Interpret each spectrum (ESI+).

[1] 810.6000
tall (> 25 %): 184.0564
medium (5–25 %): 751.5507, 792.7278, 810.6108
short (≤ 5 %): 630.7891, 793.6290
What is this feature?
Best ion formula, uncertain: C46H85NO8P+. Observed at 1188 s.

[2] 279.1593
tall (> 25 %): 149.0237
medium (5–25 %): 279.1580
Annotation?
Ion C16H23O4+, likely [M+H]+ of C16H22O4; structure open. Class: Benzene and substituted derivatives. Confidence 0.90. Observed at 1181 s.
Fragment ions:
  279.1580 C16H23O4+ precursor
  149.0237 C8H5O3+ (C8H18O lost)
Candidates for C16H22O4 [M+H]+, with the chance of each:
  Dibutyl phthalate, CCCCOC(=O)c1ccccc1C(=O)OCCCC 0.34
  Diisobutyl phthalate, CC(C)COC(=O)c1ccccc1C(=O)OCC(C)C 0.07
  Octyl hydrogen phthalate, CCCCCCCCOC(=O)c1ccccc1C(=O)O 0.07
  none of these 0.52

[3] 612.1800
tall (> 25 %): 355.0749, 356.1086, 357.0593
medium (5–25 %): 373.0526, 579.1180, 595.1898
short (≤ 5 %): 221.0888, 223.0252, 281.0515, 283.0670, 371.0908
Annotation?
Likely siloxane background ion. A better scan would help confirm this. Confidence 0.90. Observed at 1220 s.

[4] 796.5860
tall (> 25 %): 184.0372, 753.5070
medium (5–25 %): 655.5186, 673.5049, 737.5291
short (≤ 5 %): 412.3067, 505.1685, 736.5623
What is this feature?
Likely the lipid PE 40:4 (C45H82NO8P, [M+H]+). A better scan would help confirm this. Confidence 0.82. Observed at 1175 s.
Fragment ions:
  655.5186 C41H69NO5+•
  184.0372 C4H11NO5P+

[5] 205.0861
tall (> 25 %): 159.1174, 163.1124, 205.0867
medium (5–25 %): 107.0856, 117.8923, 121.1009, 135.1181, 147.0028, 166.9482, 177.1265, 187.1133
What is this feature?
Best ion formula, uncertain: C12H13O3+. A better scan would help confirm this. Observed at 1191 s.

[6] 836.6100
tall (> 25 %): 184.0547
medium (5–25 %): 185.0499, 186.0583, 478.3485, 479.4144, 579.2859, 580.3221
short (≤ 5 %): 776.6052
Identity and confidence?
Best ion formula, uncertain: C48H85NO8P+. The selected precursor is its M+2 isotope peak. Observed at 1202 s.

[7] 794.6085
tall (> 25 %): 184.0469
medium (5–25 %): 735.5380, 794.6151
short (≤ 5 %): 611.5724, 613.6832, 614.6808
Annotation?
Best ion formula, uncertain: C46H85NO7P+. A better scan would help confirm this. Observed at 1193 s.

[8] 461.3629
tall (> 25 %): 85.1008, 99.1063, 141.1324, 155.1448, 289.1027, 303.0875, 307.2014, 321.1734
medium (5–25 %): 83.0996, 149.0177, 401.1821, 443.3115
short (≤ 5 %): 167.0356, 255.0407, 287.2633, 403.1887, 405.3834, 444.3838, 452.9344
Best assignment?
Best ion formula, uncertain: C29H49O4+. A better scan would help confirm this. Much of the strong signal is not assigned to this ion. Observed at 1178 s.

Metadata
Organism: Homo sapiens
Acquired on: LTQ Velos ETD
This injection: material: cerebrospinal fluid; clinical group: reference population, no known metabolic disease; method: LC-MS/MS lipidomics, positive mode
Dataset: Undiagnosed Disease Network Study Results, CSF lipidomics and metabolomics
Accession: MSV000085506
